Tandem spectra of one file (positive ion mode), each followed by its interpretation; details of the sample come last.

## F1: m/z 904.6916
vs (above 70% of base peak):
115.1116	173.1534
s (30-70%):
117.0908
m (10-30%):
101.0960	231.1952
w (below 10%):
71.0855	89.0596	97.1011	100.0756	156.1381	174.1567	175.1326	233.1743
Ion formula probably C46H98NO15+. (p = 0.66). Elutes at 516 s.
Possible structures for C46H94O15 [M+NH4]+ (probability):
0.43 CCCCOCC(C)OCC(C)OCC(C)OCC(C)OCC(C)OCC(C)OCC(C)OCC(C)OCC(C)OCC(C)OCC(C)OCC(C)OCC(C)OCC(C)O
0.09 CCCCOC(C)COC(C)COC(C)COC(C)COC(C)COC(C)COC(C)COC(C)COC(C)COC(C)COC(C)COC(C)COC(C)COC(C)CO
0.48 none of these
Assigned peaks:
m/z 71.0855 C5H11+
m/z 89.0596 C4H9O2+
m/z 97.1011 C7H13+
m/z 101.0960 C6H13O+
m/z 115.1116 C7H15O+
m/z 117.0908 C6H13O2+
m/z 156.1381 C9H18NO+
m/z 173.1534 C10H21O2+
m/z 175.1326 C9H19O3+
m/z 231.1952 C13H27O3+
m/z 233.1743 C12H25O4+

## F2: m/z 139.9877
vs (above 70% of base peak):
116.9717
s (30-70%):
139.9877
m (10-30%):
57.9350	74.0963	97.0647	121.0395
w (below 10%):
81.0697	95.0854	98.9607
Likely inorganic or metal-containing ion. A better scan would help confirm this. (p = 0.78). Elutes at 513 s.

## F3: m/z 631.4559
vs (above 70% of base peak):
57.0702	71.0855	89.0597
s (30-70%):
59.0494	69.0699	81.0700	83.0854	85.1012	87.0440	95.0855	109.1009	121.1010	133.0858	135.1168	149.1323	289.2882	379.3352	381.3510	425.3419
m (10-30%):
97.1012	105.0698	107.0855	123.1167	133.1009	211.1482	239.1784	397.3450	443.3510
C38H63O7+; most likely C38H62O7 as [M+H]+. No structure assigned. A better scan would help confirm this. (p = 0.85). Elutes at 523 s.
Assigned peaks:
m/z 57.0702 C4H9+
m/z 59.0494 C3H7O+
m/z 69.0699 C5H9+
m/z 71.0855 C5H11+
m/z 81.0700 C6H9+
m/z 83.0854 C6H11+
m/z 85.1012 C6H13+
m/z 87.0440 C4H7O2+
m/z 95.0855 C7H11+
m/z 97.1012 C7H13+
m/z 105.0698 C8H9+
m/z 107.0855 C8H11+
m/z 109.1009 C8H13+
m/z 121.1010 C9H13+
m/z 123.1167 C9H15+
m/z 133.1009 C10H13+
m/z 135.1168 C10H15+
m/z 149.1323 C11H17+
m/z 211.1482 C16H19+
m/z 239.1784 C18H23+
m/z 289.2882 C21H37+
m/z 379.3352 C28H43+
m/z 381.3510 C28H45+
m/z 397.3450 C28H45O+
m/z 425.3419 C29H45O2+
m/z 443.3510 C29H47O3+ (C9H16O4 lost)

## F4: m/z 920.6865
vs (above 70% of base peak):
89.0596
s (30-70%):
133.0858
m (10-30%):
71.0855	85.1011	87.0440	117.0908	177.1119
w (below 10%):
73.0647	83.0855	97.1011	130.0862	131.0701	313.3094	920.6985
Tentatively CCCCCCCCCCCCCCCCOCCOCCOCCOCCOCCOCCOCCOCCOCCOCCOCCOCCOCCOCCOCCO or a related isomer (C46H94O16, [M+NH4]+). (p = 0.51). Elutes at 512 s.
Possible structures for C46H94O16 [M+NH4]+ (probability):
0.37 CCCCCCCCCCCCCCCCOCCOCCOCCOCCOCCOCCOCCOCCOCCOCCOCCOCCOCCOCCOCCO
0.63 none of these
Assigned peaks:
m/z 71.0855 C5H11+
m/z 73.0647 C4H9O+
m/z 83.0855 C6H11+
m/z 85.1011 C6H13+
m/z 87.0440 C4H7O2+
m/z 89.0596 C4H9O2+
m/z 97.1011 C7H13+
m/z 117.0908 C6H13O2+
m/z 131.0701 C6H11O3+
m/z 133.0858 C6H13O3+
m/z 177.1119 C8H17O4+
m/z 313.3094 C20H41O2+

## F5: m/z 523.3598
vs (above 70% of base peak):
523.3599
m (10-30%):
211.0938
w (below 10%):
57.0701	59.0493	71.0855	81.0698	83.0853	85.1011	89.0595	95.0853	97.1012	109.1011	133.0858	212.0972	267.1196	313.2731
Ion formula probably C28H52NaO7+. Elutes at 512 s.
Assigned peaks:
m/z 57.0701 C4H9+
m/z 59.0493 C3H7O+
m/z 71.0855 C5H11+
m/z 81.0698 C6H9+
m/z 83.0853 C6H11+
m/z 85.1011 C6H13+
m/z 95.0853 C7H11+
m/z 97.1012 C7H13+
m/z 109.1011 C8H13+
m/z 211.0938 C9H16NaO4+
m/z 267.1196 C12H20NaO5+
m/z 313.2731 C19H37O3+
m/z 523.3599 precursor

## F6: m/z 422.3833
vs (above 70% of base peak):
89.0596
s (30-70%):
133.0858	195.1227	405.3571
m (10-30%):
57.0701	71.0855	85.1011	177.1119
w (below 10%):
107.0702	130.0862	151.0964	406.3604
[M+NH4]+ of C23H48O5; probably 2-[2-[2-(2-pentadecoxyethoxy)ethoxy]ethoxy]ethanol, CCCCCCCCCCCCCCCOCCOCCOCCOCCO or a near isomer. (p = 0.70). Elutes at 508 s.
Possible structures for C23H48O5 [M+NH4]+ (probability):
0.70 2-[2-[2-(2-pentadecoxyethoxy)ethoxy]ethoxy]ethanol, CCCCCCCCCCCCCCCOCCOCCOCCOCCO
0.30 none of these
Assigned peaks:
m/z 57.0701 C4H9+
m/z 71.0855 C5H11+
m/z 85.1011 C6H13+
m/z 107.0702 C4H11O3+
m/z 151.0964 C6H15O4+
m/z 195.1227 C8H19O5+
m/z 405.3571 C23H49O5+ (NH3 lost)

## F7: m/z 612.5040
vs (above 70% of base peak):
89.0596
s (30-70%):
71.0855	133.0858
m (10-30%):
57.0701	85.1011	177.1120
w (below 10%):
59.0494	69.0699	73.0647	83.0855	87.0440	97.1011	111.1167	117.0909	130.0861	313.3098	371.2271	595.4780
Tentatively CCCCCCCCCCCCCCCCOCCOCCOCCOCCOCCOCCOCCOCCO or a related isomer (C32H66O9, [M+NH4]+). Likely class: Organooxygen compounds. (p = 0.69). Elutes at 522 s.
Possible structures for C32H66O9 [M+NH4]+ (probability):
0.69 CCCCCCCCCCCCCCCCOCCOCCOCCOCCOCCOCCOCCOCCO
0.31 none of these
Assigned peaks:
m/z 57.0701 C4H9+
m/z 59.0494 C3H7O+
m/z 69.0699 C5H9+
m/z 71.0855 C5H11+
m/z 73.0647 C4H9O+
m/z 83.0855 C6H11+
m/z 85.1011 C6H13+
m/z 87.0440 C4H7O2+
m/z 97.1011 C7H13+
m/z 111.1167 C8H15+
m/z 117.0909 C6H13O2+
m/z 313.3098 C20H41O2+
m/z 371.2271 C16H35O9+
m/z 595.4780 C32H67O9+ (NH3 lost)

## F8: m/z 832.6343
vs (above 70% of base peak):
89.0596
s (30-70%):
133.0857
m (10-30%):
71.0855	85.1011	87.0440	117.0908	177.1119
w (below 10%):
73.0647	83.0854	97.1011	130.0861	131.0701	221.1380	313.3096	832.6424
Tentatively CCCCCCCCCCCCCCCCOCCOCCOCCOCCOCCOCCOCCOCCOCCOCCOCCOCCOCCO or a related isomer (C42H86O14, [M+NH4]+). Likely class: Organooxygen compounds. (p = 0.56). Elutes at 514 s.
Possible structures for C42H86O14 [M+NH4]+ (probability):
0.56 CCCCCCCCCCCCCCCCOCCOCCOCCOCCOCCOCCOCCOCCOCCOCCOCCOCCOCCO
0.44 none of these
Assigned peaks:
m/z 71.0855 C5H11+
m/z 73.0647 C4H9O+
m/z 83.0854 C6H11+
m/z 85.1011 C6H13+
m/z 87.0440 C4H7O2+
m/z 89.0596 C4H9O2+
m/z 97.1011 C7H13+
m/z 117.0908 C6H13O2+
m/z 131.0701 C6H11O3+
m/z 133.0857 C6H13O3+
m/z 177.1119 C8H17O4+
m/z 221.1380 C10H21O5+
m/z 313.3096 C20H41O2+
m/z 832.6424 precursor

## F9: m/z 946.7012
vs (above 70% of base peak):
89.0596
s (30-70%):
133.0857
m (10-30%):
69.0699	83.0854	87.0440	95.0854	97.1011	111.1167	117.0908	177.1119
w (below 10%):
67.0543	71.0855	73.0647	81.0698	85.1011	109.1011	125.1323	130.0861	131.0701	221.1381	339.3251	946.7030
Tentatively CCCCCCCCC=CCCCCCCCCOCCOCCOCCOCCOCCOCCOCCOCCOCCOCCOCCOCCOCCOCCOCCO or a related isomer (C48H96O16, [M+NH4]+). (p = 0.51). Elutes at 518 s.
Possible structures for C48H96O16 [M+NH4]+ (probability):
0.38 CCCCCCCCC=CCCCCCCCCOCCOCCOCCOCCOCCOCCOCCOCCOCCOCCOCCOCCOCCOCCOCCO
0.62 none of these
Assigned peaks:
m/z 67.0543 C5H7+
m/z 69.0699 C5H9+
m/z 71.0855 C5H11+
m/z 73.0647 C4H9O+
m/z 81.0698 C6H9+
m/z 83.0854 C6H11+
m/z 85.1011 C6H13+
m/z 87.0440 C4H7O2+
m/z 89.0596 C4H9O2+
m/z 95.0854 C7H11+
m/z 97.1011 C7H13+
m/z 109.1011 C8H13+
m/z 111.1167 C8H15+
m/z 117.0908 C6H13O2+
m/z 125.1323 C9H17+
m/z 131.0701 C6H11O3+
m/z 133.0857 C6H13O3+
m/z 177.1119 C8H17O4+
m/z 221.1381 C10H21O5+
m/z 339.3251 C22H43O2+
m/z 946.7030 precursor

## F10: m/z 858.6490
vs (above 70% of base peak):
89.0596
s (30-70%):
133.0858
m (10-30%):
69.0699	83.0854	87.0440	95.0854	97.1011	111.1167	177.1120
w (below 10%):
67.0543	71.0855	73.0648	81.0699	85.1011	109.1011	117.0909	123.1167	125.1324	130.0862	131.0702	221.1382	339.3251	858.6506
C44H92NO14+; most likely C44H88O14 as [M+NH4]+. No structure assigned. (p = 0.90). Elutes at 522 s.
Possible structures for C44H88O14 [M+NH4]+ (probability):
0.14 CCCCCCCCC=CCCCCCCCCOCCOCCOCCOCCOCCOCCOCCOCCOCCOCCOCCOCCOCCO (in silico)
0.86 none of these
Assigned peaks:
m/z 67.0543 C5H7+
m/z 69.0699 C5H9+
m/z 71.0855 C5H11+
m/z 73.0648 C4H9O+
m/z 81.0699 C6H9+
m/z 83.0854 C6H11+
m/z 85.1011 C6H13+
m/z 87.0440 C4H7O2+
m/z 89.0596 C4H9O2+
m/z 95.0854 C7H11+
m/z 97.1011 C7H13+
m/z 109.1011 C8H13+
m/z 111.1167 C8H15+
m/z 117.0909 C6H13O2+
m/z 123.1167 C9H15+
m/z 125.1324 C9H17+
m/z 131.0702 C6H11O3+
m/z 133.0858 C6H13O3+
m/z 177.1120 C8H17O4+
m/z 221.1382 C10H21O5+
m/z 339.3251 C22H43O2+
m/z 858.6506 precursor

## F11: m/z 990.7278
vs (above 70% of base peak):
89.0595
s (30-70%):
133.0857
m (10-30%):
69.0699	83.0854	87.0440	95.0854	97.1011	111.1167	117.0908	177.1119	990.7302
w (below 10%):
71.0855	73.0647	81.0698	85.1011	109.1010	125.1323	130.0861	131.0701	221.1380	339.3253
Ion formula probably C50H104NO17+. This ion alone may not settle the call. (p = 0.63). Elutes at 517 s.
Assigned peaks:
m/z 69.0699 C5H9+
m/z 71.0855 C5H11+
m/z 73.0647 C4H9O+
m/z 81.0698 C6H9+
m/z 83.0854 C6H11+
m/z 85.1011 C6H13+
m/z 87.0440 C4H7O2+
m/z 89.0595 C4H9O2+
m/z 95.0854 C7H11+
m/z 97.1011 C7H13+
m/z 109.1010 C8H13+
m/z 111.1167 C8H15+
m/z 117.0908 C6H13O2+
m/z 125.1323 C9H17+
m/z 130.0861 C6H12NO2+
m/z 131.0701 C6H11O3+
m/z 133.0857 C6H13O3+
m/z 177.1119 C8H17O4+
m/z 221.1380 C10H21O5+
m/z 339.3253 C22H43O2+
m/z 990.7302 precursor

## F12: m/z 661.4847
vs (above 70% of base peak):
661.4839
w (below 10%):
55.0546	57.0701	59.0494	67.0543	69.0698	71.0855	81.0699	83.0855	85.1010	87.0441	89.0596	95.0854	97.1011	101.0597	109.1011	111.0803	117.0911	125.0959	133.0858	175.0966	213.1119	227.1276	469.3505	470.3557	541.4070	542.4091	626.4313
Ion formula probably C34H70NaO10+. (p = 0.54). Elutes at 523 s.
Assigned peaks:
m/z 55.0546 C4H7+
m/z 57.0701 C4H9+
m/z 59.0494 C3H7O+
m/z 67.0543 C5H7+
m/z 69.0698 C5H9+
m/z 71.0855 C5H11+
m/z 81.0699 C6H9+
m/z 83.0855 C6H11+
m/z 85.1010 C6H13+
m/z 87.0441 C4H7O2+
m/z 95.0854 C7H11+
m/z 97.1011 C7H13+
m/z 101.0597 C5H9O2+
m/z 109.1011 C8H13+
m/z 111.0803 C7H11O+
m/z 117.0911 C6H13O2+
m/z 125.0959 C8H13O+
m/z 175.0966 C8H15O4+
m/z 213.1119 C11H17O4+
m/z 227.1276 C12H19O4+
m/z 469.3505 C25H50NaO6+ (C9H20O4 lost)
m/z 541.4070 C29H58NaO7+ (C5H12O3 lost)
m/z 661.4839 precursor

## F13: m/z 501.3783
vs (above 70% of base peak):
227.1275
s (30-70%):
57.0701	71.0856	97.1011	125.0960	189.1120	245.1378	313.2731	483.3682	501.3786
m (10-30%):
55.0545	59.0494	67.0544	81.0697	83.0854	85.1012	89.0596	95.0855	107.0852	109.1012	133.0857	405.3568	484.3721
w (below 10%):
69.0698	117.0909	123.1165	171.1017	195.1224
Ion formula probably C28H53O7+. Elutes at 517 s.
Assigned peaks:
m/z 55.0545 C4H7+
m/z 57.0701 C4H9+
m/z 59.0494 C3H7O+
m/z 67.0544 C5H7+
m/z 69.0698 C5H9+
m/z 71.0856 C5H11+
m/z 81.0697 C6H9+
m/z 83.0854 C6H11+
m/z 85.1012 C6H13+
m/z 95.0855 C7H11+
m/z 97.1011 C7H13+
m/z 107.0852 C8H11+
m/z 109.1012 C8H13+
m/z 117.0909 C6H13O2+
m/z 123.1165 C9H15+
m/z 125.0960 C8H13O+
m/z 171.1017 C9H15O3+
m/z 189.1120 C9H17O4+
m/z 195.1224 C8H19O5+
m/z 227.1275 C12H19O4+
m/z 245.1378 C12H21O5+
m/z 313.2731 C19H37O3+ (C9H16O4 lost)
m/z 405.3568 C23H49O5+ (C5H4O2 lost)
m/z 483.3682 C28H51O6+ (H2O lost)
m/z 501.3786 precursor

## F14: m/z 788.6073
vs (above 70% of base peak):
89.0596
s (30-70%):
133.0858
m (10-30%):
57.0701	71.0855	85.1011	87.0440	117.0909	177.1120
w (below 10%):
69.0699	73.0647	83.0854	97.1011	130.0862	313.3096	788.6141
Tentatively CCCCCCCCCCCCCCCCOCCOCCOCCOCCOCCOCCOCCOCCOCCOCCOCCOCCO or a related isomer (C40H82O13, [M+NH4]+). (p = 0.52). Elutes at 517 s.
Possible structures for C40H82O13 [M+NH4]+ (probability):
0.38 CCCCCCCCCCCCCCCCOCCOCCOCCOCCOCCOCCOCCOCCOCCOCCOCCOCCO
0.05 CCCCCCCCC(CCCCCC)COCCOCCOCCOCCOCCOCCOCCOCCOCCOCCOCCOCCO
0.04 CCCCCCCCCCCCC(CC)COCCOCCOCCOCCOCCOCCOCCOCCOCCOCCOCCOCCO
0.53 none of these
Assigned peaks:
m/z 57.0701 C4H9+
m/z 69.0699 C5H9+
m/z 71.0855 C5H11+
m/z 73.0647 C4H9O+
m/z 83.0854 C6H11+
m/z 85.1011 C6H13+
m/z 87.0440 C4H7O2+
m/z 89.0596 C4H9O2+
m/z 97.1011 C7H13+
m/z 117.0909 C6H13O2+
m/z 133.0858 C6H13O3+
m/z 177.1120 C8H17O4+
m/z 313.3096 C20H41O2+
m/z 788.6141 precursor

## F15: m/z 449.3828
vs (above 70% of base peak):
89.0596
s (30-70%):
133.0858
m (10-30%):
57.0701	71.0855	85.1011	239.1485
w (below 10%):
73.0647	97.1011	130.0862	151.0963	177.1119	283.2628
Tentatively CCCCCCCCCCCCCCCOCCOCCOCCOCCOCCO or a related isomer (C25H52O6, [M+H]+). (p = 0.63). Elutes at 507 s.
Possible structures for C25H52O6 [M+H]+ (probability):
0.63 CCCCCCCCCCCCCCCOCCOCCOCCOCCOCCO
0.37 none of these
Assigned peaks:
m/z 57.0701 C4H9+
m/z 71.0855 C5H11+
m/z 73.0647 C4H9O+
m/z 85.1011 C6H13+
m/z 97.1011 C7H13+
m/z 151.0963 C6H15O4+
m/z 239.1485 C10H23O6+

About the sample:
Source given for the study: built environment
MS platform: Q Exactive
This injection: method: C18 positive ESI Q Exactive Plus; material: linoleum surface swab; extract: 50% ethanol; surface location: floor_addIfOfficeOrLab; setting: office building
Study: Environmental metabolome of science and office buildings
